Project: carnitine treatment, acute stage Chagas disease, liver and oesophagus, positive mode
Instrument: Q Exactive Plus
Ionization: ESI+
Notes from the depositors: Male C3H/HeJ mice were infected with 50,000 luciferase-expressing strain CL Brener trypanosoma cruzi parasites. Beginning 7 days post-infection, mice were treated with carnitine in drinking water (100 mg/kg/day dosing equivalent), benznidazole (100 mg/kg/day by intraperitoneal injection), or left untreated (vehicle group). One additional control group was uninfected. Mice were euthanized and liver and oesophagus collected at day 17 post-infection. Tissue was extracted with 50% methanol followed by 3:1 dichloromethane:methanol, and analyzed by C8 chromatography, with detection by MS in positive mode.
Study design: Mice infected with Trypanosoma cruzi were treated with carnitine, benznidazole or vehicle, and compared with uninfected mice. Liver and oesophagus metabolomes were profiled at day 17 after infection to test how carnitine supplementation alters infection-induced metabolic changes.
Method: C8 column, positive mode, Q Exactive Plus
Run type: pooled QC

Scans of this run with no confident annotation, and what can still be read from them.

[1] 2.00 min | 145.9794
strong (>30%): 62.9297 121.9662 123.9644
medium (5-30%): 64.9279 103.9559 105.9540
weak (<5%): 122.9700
Reads as inorganic or metal-containing ion.

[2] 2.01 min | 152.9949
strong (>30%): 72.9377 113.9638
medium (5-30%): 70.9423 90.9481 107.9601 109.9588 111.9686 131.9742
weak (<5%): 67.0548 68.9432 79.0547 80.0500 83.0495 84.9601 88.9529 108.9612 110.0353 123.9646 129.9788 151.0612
Reads as inorganic or metal-containing ion.

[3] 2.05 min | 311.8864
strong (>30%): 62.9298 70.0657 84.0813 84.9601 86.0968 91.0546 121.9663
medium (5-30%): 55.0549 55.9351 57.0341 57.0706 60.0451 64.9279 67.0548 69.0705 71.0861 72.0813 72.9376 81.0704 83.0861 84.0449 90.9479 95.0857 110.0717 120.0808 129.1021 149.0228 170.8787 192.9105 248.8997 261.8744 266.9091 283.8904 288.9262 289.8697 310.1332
By mass alone: 91.0546 C7H7+, 86.0968 C5H12N+, 84.0813 C5H10N+, 84.0449 C4H6NO+, 81.0704 C6H9+, 72.0813 C4H10N+, 70.0657 C4H8N+, 57.0706 C4H9+. Possible markers: 91.0546 (benzyl or tropylium), 86.0968 (leucine or isoleucine immonium), 84.0813 (lysine or pipecolate immonium). Formula: undetermined. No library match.

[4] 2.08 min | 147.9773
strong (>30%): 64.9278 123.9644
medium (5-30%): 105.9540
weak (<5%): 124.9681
Reads as inorganic or metal-containing ion.

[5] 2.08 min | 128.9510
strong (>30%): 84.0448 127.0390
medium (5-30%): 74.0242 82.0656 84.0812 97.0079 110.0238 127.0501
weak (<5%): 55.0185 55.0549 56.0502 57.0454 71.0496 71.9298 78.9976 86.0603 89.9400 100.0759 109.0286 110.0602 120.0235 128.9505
Ion formula probably C2H3Cl2O2+. This spectrum alone may not be enough to confirm it. Some main peaks are unassigned, so the spectrum may be mixed.

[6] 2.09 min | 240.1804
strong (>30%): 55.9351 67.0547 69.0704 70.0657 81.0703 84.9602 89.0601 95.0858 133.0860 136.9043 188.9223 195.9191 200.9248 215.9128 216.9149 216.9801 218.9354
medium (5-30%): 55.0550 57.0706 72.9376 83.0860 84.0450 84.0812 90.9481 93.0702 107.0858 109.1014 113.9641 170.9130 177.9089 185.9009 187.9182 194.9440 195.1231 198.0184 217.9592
Precursor loses C2H7N to 195.1231. Ion formula probably C10H26NO5+. This spectrum alone may not be enough to confirm it. Some main peaks are unassigned, so the spectrum may be mixed.

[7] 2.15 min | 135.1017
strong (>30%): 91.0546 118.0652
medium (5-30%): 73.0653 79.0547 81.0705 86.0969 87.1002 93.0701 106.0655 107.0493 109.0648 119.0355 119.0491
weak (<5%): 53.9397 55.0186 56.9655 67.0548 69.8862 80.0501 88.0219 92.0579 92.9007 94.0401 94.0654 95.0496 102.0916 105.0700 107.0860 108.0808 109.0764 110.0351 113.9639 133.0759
Main product ions: 81.0705 C6H9+, 73.0653 C4H9O+. Ion formula probably C6H15O3+. Some main peaks are unassigned, so the spectrum may be mixed.

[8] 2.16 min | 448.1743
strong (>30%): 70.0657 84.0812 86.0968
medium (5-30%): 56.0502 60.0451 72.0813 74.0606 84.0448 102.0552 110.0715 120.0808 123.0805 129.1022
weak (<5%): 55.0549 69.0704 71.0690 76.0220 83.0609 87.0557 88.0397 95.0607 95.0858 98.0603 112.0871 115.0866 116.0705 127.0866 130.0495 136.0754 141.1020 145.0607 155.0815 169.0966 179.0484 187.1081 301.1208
By mass alone: 120.0808 C8H10N+, 86.0968 C5H12N+, 84.0812 C5H10N+, 84.0448 C4H6NO+, 74.0606 C3H8NO+, 72.0813 C4H10N+, 70.0657 C4H8N+, 60.0451 C2H6NO+. Possible markers: 86.0968 (leucine or isoleucine immonium), 84.0812 (lysine or pipecolate immonium), 84.0448 (glutamate or glutamine fragment). Tentative formulas, best first: C18H30N3O8S+ 0.16. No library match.

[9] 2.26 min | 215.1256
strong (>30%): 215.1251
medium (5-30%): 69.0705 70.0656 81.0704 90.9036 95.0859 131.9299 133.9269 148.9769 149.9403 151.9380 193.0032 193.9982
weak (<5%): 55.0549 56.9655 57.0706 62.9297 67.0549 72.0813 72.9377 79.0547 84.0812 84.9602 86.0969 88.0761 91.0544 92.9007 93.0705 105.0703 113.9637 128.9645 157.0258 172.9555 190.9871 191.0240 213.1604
By mass alone: 86.0969 C5H12N+, 84.0812 C5H10N+, 72.0813 C4H10N+, 70.0656 C4H8N+, 57.0706 C4H9+. Possible markers: 70.0656 (proline immonium). Formula: undetermined. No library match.

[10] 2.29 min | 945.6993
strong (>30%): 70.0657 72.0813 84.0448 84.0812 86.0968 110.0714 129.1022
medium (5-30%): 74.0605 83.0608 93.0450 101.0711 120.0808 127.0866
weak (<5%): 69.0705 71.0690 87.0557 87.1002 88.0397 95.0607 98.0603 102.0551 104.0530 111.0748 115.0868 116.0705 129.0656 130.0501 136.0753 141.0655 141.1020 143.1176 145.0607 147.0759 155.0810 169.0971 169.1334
By mass alone: 101.0711 C4H9N2O+, 86.0968 C5H12N+, 84.0812 C5H10N+, 84.0448 C4H6NO+, 83.0608 C4H7N2+, 74.0605 C3H8NO+, 72.0813 C4H10N+, 70.0657 C4H8N+. Possible markers: 86.0968 (leucine or isoleucine immonium), 84.0812 (lysine or pipecolate immonium), 84.0448 (glutamate or glutamine fragment). Formula: undetermined. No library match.

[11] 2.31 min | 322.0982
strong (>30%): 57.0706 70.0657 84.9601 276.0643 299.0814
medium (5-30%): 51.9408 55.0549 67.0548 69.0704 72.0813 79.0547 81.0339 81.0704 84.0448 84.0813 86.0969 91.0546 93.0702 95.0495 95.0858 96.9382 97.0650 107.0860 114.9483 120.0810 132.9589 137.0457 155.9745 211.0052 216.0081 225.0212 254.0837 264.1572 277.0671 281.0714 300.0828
By mass alone: 95.0858 C7H11+, 86.0969 C5H12N+, 84.0813 C5H10N+, 84.0448 C4H6NO+, 81.0704 C6H9+, 70.0657 C4H8N+, 69.0704 C5H9+, 57.0706 C4H9+. Possible markers: 86.0969 (leucine or isoleucine immonium), 84.0813 (lysine or pipecolate immonium), 84.0448 (glutamate or glutamine fragment). Formula: undetermined. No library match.

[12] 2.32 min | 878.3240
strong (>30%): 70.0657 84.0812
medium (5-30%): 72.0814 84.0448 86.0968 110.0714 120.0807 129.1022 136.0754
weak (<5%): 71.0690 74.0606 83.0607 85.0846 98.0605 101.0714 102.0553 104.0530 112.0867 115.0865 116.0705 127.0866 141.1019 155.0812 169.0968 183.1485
By mass alone: 120.0807 C8H10N+, 86.0968 C5H12N+, 84.0812 C5H10N+, 84.0448 C4H6NO+, 72.0814 C4H10N+, 70.0657 C4H8N+. Possible markers: 86.0968 (leucine or isoleucine immonium), 84.0812 (lysine or pipecolate immonium), 84.0448 (glutamate or glutamine fragment). Formula: undetermined. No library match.

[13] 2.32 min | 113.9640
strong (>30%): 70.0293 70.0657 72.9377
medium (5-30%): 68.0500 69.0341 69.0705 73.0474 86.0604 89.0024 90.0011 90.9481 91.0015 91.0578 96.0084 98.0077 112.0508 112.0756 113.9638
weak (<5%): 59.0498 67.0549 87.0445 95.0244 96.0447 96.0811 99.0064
Likely iron adduct ion: FeC2H4NO+. A better scan would help confirm this.

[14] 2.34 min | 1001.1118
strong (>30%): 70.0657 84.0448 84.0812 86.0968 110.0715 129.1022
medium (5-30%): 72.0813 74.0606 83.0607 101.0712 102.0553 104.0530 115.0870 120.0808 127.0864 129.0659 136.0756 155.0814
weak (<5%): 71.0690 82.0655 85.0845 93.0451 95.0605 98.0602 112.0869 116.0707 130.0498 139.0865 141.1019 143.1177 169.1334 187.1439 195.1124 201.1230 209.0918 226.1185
By mass alone: 120.0808 C8H10N+, 101.0712 C4H9N2O+, 86.0968 C5H12N+, 84.0812 C5H10N+, 84.0448 C4H6NO+, 83.0607 C4H7N2+, 72.0813 C4H10N+, 70.0657 C4H8N+. Possible markers: 120.0808 (phenylalanine immonium), 86.0968 (leucine or isoleucine immonium), 84.0812 (lysine or pipecolate immonium). Formula: undetermined. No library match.

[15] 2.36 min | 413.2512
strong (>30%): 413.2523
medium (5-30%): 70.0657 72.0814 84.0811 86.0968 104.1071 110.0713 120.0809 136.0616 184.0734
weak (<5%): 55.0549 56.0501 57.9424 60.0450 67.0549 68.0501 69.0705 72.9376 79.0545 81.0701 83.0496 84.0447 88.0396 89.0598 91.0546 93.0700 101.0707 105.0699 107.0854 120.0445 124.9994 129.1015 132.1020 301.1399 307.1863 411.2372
By mass alone: 120.0809 C8H10N+, 110.0713 C5H8N3+, 104.1071 C5H14NO+, 86.0968 C5H12N+, 84.0811 C5H10N+, 84.0447 C4H6NO+, 72.0814 C4H10N+, 70.0657 C4H8N+. Possible markers: 120.0809 (phenylalanine immonium), 110.0713 (histidine immonium), 104.1071 (choline). Formula: undetermined. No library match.

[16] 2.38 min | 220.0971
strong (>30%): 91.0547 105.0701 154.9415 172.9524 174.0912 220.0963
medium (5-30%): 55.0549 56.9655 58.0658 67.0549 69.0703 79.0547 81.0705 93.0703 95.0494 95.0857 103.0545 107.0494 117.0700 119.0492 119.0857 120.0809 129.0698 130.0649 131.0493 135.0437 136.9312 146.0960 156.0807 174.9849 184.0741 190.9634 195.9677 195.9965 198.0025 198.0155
Precursor loses CH2O2 to 174.0912, CH2O2 + H2O to 156.0807, C2H2O3 to 146.0960, C5H7NO3 to 91.0547. Peaks explained: 174.0912 C11H12NO+, 107.0494 C7H7O+, 105.0701 C8H9+, 91.0547 C7H7+. Ion formula probably C12H14NO3+.
